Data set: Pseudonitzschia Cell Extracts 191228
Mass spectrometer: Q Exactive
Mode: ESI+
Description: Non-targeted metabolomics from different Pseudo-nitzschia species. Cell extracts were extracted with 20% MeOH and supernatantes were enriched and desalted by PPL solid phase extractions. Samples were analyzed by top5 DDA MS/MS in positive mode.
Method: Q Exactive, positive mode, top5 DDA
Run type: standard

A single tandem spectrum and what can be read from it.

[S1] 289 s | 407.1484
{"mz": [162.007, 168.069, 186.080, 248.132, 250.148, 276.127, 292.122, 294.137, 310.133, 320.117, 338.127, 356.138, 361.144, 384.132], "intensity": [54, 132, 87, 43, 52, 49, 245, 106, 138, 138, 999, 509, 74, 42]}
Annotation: Formula candidates: C16H27N2O8S+, score 0.29. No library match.
